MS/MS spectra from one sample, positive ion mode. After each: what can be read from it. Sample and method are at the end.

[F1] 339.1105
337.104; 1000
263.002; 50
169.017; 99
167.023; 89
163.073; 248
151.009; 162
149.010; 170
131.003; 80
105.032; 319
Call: [M+Na]+ of C18H18O5; best candidate, uncertain: Diethylene glycol dibenzoate, O=C(OCCOCCOC(=O)c1ccccc1)c1ccccc1. What was isolated is the M+2 isotope of that ion. Observed at 0.2 min.

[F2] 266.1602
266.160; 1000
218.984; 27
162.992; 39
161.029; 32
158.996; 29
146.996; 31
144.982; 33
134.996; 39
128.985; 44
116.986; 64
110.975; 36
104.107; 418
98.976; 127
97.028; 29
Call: [M]+ of C11H24NO6; a weak lead is C[N+](C)(C)CCOC1OC(CO)C(O)C(O)C1O or something close to it. Observed at 0.2 min.
Peak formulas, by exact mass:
266.160 C11H24NO6+ precursor
104.107 C5H14NO+
97.028 C5H5O2+
Chance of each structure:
C[N+](C)(C)CCOC1OC(CO)C(O)C(O)C1O as [M]+ (39%)
5-aminopentyl beta-mannopyranoside, NCCCCCOC1OC(CO)C(O)C(O)C1O as [M+H]+ (6%)
none of these (55%)

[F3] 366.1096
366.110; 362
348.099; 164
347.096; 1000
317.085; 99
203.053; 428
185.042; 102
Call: Ranked ion formulas (unconfirmed): C16H20N3O5S+, score 0.13. Observed at 0.3 min.

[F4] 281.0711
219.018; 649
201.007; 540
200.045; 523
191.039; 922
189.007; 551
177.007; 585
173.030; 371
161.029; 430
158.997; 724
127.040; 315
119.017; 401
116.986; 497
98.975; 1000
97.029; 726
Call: Likely calcium adduct ion: CaC12H17O5+. Observed at 0.3 min.

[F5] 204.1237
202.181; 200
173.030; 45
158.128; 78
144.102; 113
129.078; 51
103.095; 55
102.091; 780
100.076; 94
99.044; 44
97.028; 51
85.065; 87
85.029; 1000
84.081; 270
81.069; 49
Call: [M]+ of C9H18NO4; a weak lead is Acetylcarnitine, CC(=O)OC(CC(=O)O)C[N+](C)(C)C or something close to it. Observed at 0.3 min.
Peak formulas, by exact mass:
144.102 C7H14NO2+ (loss of C2H4O2)
102.091 C5H12NO+
100.076 C5H10NO+
99.044 C5H7O2+
97.028 C5H5O2+
85.065 C5H9O+
85.029 C4H5O2+
84.081 C5H10N+
81.069 C6H9+
Chance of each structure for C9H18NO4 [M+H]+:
Acetylcarnitine, CC(=O)OC(CC(=O)O)C[N+](C)(C)C (30%)
none of these (70%)

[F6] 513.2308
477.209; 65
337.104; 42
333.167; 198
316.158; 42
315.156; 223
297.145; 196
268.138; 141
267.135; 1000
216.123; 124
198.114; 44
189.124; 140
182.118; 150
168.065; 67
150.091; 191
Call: Losses from the precursor: C6H12O6 to 333.167, C12H20O10 to 189.124. Ranked ion formulas (unconfirmed): C20H37N2O13+, score 0.29. Observed at 0.3 min.

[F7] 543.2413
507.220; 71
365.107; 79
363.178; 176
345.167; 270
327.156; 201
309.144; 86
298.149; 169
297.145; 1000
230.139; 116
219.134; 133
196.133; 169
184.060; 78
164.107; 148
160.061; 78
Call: Tentative composition C21H39N2O14+. Observed at 0.4 min.
Peak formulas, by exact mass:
507.220 C21H35N2O12+ (loss of 2 H2O)
363.178 C15H27N2O8+
297.145 C14H21N2O5+
230.139 C11H20NO4+
219.134 C9H19N2O4+
196.133 C11H18NO2+
184.060 C8H10NO4+
164.107 C10H14NO+
160.061 C6H10NO4+

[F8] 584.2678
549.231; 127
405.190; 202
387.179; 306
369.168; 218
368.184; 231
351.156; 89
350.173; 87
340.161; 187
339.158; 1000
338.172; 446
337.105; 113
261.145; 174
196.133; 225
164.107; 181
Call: Losses from the precursor: H2O + NH3 to 549.231. Observed at 0.4 min.

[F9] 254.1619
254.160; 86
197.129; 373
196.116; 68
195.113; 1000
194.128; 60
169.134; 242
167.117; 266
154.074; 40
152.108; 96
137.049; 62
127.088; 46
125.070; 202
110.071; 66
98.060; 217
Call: [M+H]+ of C11H19N5O2; a weak lead is Verpacamide A, NC(N)=NCCCC1NC(=O)C2CCCN2C1=O or something close to it. Observed at 0.4 min.
Peak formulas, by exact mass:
254.160 C11H20N5O2+ precursor
197.129 C10H17N2O2+ (loss of CH3N3)
195.113 C10H15N2O2+ (loss of CH5N3)
194.128 C10H16N3O+ (loss of CH4N2O)
169.134 C9H17N2O+ (loss of C2H3N3O)
152.108 C9H14NO+
127.088 C6H11N2O+
125.070 C6H9N2O+
110.071 C5H8N3+
98.060 C5H8NO+
Chance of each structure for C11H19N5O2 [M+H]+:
Verpacamide A, NC(N)=NCCCC1NC(=O)C2CCCN2C1=O (62%)
none of these (38%)

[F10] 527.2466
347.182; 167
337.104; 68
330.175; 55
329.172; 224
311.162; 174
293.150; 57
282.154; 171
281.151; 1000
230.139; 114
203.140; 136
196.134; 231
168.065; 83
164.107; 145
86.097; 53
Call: Ion C21H39N2O13+, likely [M+H]+ of C21H38N2O13; structure open. This scan alone may not settle the call. Observed at 0.4 min.
Peak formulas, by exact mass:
347.182 C15H27N2O7+
281.151 C14H21N2O4+
230.139 C11H20NO4+
203.140 C9H19N2O3+
196.134 C11H18NO2+
168.065 C8H10NO3+
164.107 C10H14NO+
86.097 C5H12N+

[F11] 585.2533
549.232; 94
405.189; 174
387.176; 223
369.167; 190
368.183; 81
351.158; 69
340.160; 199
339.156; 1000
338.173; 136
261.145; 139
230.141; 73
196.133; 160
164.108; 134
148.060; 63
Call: Losses from the precursor: C6H12O6 to 405.189, C12H20O10 to 261.145. Observed at 0.5 min.

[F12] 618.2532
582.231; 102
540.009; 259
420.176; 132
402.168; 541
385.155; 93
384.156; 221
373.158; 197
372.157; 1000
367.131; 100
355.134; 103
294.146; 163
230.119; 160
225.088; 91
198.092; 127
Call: Tentative composition C26H40N3O14+. Observed at 0.5 min.
Peak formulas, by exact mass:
582.231 C26H36N3O12+ (loss of 2 H2O)
367.131 C13H23N2O10+
355.134 C12H23N2O10+
294.146 C14H20N3O4+
230.119 C14H16NO2+
225.088 C10H13N2O4+
198.092 C13H12NO+

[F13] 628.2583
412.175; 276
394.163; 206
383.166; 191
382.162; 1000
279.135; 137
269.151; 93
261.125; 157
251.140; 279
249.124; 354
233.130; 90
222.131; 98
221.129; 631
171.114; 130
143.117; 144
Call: Ranked ion formulas (unconfirmed): C24H42N3O16+, score 0.14. Observed at 0.5 min.

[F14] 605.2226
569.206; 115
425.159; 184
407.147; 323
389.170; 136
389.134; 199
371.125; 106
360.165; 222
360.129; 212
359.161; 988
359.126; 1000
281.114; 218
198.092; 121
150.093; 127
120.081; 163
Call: Ion C25H37N2O15+, likely [M+H]+ of C25H36N2O15; structure open. Observed at 0.5 min.
Peak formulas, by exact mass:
569.206 C25H33N2O13+ (loss of 2 H2O)
281.114 C13H17N2O5+
198.092 C13H12NO+
150.093 C9H12NO+
120.081 C8H10N+
Chance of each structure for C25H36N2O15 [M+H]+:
O=C(O)CC(NC(=O)C(Cc1ccccc1)NCC1(O)OCC(O)C(OC2OC(CO)C(O)C(O)C2O)C1O)C(=O)O (in silico) (12%)
none of these (88%)

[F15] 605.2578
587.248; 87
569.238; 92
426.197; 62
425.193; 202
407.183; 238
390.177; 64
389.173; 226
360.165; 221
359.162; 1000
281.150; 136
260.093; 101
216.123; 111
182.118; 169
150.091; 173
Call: Ion C26H41N2O14+, likely [M+H]+ of C26H40N2O14; structure open. Observed at 0.6 min.
Peak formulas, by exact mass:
587.248 C26H39N2O13+ (loss of H2O)
569.238 C26H37N2O12+ (loss of 2 H2O)
425.193 C20H29N2O8+
281.150 C14H21N2O4+
260.093 C14H14NO4+
216.123 C10H18NO4+
182.118 C10H16NO2+
150.091 C9H12NO+
Chance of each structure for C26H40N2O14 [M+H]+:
CC(C)C(NCC1(O)OCC(O)C(OC2OC(CO)C(O)C(O)C2O)C1O)C(=O)NC(Cc1ccc(O)cc1)C(=O)O (in silico) (13%)
CC(C)C(NCC(=O)C(O)C(OC1OC(CO)C(O)C(O)C1O)C(O)CO)C(=O)NC(Cc1ccc(O)cc1)C(=O)O (in silico) (4%)
none of these (83%)

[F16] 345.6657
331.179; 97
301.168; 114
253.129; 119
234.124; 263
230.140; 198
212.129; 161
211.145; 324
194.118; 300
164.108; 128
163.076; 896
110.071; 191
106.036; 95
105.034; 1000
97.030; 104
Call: Unassigned. Observed at 0.6 min.

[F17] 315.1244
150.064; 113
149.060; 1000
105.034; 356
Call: Likely Diethylene glycol dibenzoate, O=C(OCCOCCOC(=O)c1ccccc1)c1ccccc1 or a close isomer (C18H18O5, [M+H]+). Observed at 0.6 min.
Peak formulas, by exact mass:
149.060 C9H9O2+
105.034 C7H5O+
Chance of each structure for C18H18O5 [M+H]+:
Diethylene glycol dibenzoate, O=C(OCCOCCOC(=O)c1ccccc1)c1ccccc1 (48%)
none of these (52%)

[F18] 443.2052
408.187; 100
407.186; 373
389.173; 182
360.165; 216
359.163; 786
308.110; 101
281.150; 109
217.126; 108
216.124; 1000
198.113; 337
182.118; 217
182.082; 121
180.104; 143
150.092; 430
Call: Ion C20H31N2O9+, likely [M+H]+ of C20H30N2O9; structure open. Likely class: Carboxylic acids and derivatives. Observed at 0.6 min.
Peak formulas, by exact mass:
407.186 C20H27N2O7+ (loss of 2 H2O)
389.173 C20H25N2O6+ (loss of 3 H2O)
359.163 C19H23N2O5+ (loss of CH8O4)
281.150 C14H21N2O4+
216.124 C10H18NO4+
198.113 C10H16NO3+
182.118 C10H16NO2+
182.082 C9H12NO3+
180.104 C10H14NO2+
150.092 C9H12NO+
Chance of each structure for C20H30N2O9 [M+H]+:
CC(C)C(NCC1(O)OCC(O)C(O)C1O)C(=O)NC(Cc1ccc(O)cc1)C(=O)O (18%)
CC(C)C(NCC(=O)C(O)C(O)C(O)CO)C(=O)NC(Cc1ccc(O)cc1)C(=O)O (in silico) (10%)
none of these (72%)

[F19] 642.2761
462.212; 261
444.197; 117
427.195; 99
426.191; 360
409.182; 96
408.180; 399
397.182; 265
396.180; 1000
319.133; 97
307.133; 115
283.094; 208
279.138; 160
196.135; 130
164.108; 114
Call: Losses from the precursor: C6H12O6 to 462.212. Observed at 0.7 min.

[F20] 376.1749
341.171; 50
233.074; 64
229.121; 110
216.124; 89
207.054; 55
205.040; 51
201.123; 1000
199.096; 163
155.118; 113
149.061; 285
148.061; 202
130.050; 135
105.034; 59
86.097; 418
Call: [M+H]+ of C15H25N3O8; a weak lead is Asp-Leu-Glu, CC(C)CC(NC(=O)C(N)CC(=O)O)C(=O)NC(CCC(=O)O)C(=O)O or something close to it. Observed at 0.7 min.
Peak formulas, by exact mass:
229.121 C10H17N2O4+
216.124 C10H18NO4+
201.123 C9H17N2O3+
199.096 C10H15O4+
155.118 C8H15N2O+
149.061 C9H9O2+
148.061 C5H10NO4+
130.050 C5H8NO3+
105.034 C7H5O+
86.097 C5H12N+
Chance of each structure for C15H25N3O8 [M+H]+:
Asp-Ile-Glu, CCC(C)C(NC(=O)C(N)CC(=O)O)C(=O)NC(CCC(=O)O)C(=O)O (11%)
Asp-Leu-Glu, CC(C)CC(NC(=O)C(N)CC(=O)O)C(=O)NC(CCC(=O)O)C(=O)O (9%)
CC(C)CC(NC(=O)CC(N)C(=O)O)C(=O)NC(CCC(=O)O)C(=O)O (in silico) (4%)
none of these (76%)

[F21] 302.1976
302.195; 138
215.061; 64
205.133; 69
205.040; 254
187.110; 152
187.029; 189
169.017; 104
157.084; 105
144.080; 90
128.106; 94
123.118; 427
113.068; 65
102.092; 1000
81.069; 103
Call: [M+H]+ of C15H27NO5; best candidate, uncertain: CC1(C)CC(OC(=O)CCC(=O)O)CC(C)(C)N1CCO. This scan alone may not settle the call. Observed at 0.8 min.
Peak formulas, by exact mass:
302.195 C15H28NO5+ precursor
187.110 C13H15O+
144.080 C10H10N+
128.106 C7H14NO+
123.118 C9H15+
102.092 C5H12NO+
81.069 C6H9+
Chance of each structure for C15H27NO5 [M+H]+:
CC1(C)CC(OC(=O)CCC(=O)O)CC(C)(C)N1CCO (60%)
CC1(C)CC(O)CC(C)(C)N1CCOC(=O)CCC(=O)O (4%)
CCON1C(C)(C)CC(OC(=O)CCC(=O)O)CC1(C)C (3%)
CC(O)N1C(C)(C)CC(OC(=O)CCC(=O)O)CC1(C)C (3%)
none of these (30%)

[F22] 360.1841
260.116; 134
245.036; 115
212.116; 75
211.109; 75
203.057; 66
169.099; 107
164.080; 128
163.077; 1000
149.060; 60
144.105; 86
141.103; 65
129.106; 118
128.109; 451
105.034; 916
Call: Tentative composition C20H26NO5+. This scan alone may not settle the call. Observed at 0.9 min.
Peak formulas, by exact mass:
163.077 C10H11O2+
149.060 C9H9O2+
128.109 C7H14NO+
105.034 C7H5O+

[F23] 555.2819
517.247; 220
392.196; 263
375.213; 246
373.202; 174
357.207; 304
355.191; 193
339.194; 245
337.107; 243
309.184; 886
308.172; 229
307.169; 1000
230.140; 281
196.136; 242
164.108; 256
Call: Tentative composition C23H43N2O13+. This scan alone may not settle the call. Observed at 0.9 min.

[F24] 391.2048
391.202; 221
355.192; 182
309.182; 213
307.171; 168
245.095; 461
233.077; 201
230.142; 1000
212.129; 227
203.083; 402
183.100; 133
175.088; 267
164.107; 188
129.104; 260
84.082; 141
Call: Tentative composition C17H31N2O8+. This scan alone may not settle the call. Observed at 0.9 min.
Peak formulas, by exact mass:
309.182 C16H25N2O4+ (loss of CH6O4)
233.077 C8H13N2O6+
212.129 C11H18NO3+
203.083 C11H11N2O2+
183.100 C10H15O3+
175.088 C10H11N2O+
164.107 C10H14NO+
129.104 C6H13N2O+
84.082 C5H10N+

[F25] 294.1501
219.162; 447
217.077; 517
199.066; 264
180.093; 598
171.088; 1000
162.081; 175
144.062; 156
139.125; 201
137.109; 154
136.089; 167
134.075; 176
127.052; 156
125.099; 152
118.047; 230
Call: Small ions: 139.125 C8H15N2+, 137.109 C8H13N2+. Observed at 1.0 min.

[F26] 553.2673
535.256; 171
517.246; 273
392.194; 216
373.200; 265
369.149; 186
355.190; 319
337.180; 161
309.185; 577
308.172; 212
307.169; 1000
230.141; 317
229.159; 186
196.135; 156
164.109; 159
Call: Losses from the precursor: H2O to 535.256, 2 H2O to 517.246, C6H12O6 to 373.200, C12H20O10 to 229.159. Observed at 1.0 min.

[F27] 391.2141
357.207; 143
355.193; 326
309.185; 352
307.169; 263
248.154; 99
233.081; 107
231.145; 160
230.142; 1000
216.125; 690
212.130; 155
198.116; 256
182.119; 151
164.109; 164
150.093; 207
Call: Losses from the precursor: 2 H2O to 355.193. Observed at 1.3 min.

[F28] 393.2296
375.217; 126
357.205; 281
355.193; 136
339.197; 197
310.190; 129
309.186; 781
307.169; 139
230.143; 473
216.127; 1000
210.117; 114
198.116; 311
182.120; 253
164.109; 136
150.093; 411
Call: Losses from the precursor: H2O to 375.217, 3 H2O to 339.197. Observed at 1.3 min.

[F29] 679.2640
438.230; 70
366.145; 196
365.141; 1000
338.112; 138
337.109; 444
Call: Ranked ion formulas (unconfirmed): C33H43O15+, score 0.24. Observed at 1.4 min.

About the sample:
Sample origin: Homo sapiens
Acquired on: maXis
Preparation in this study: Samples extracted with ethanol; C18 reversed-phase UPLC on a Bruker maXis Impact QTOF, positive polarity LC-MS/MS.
Method: C18 RP-UPLC maXis Impact positive mode
Material: feces
Clinical group: healthy late preterm infant
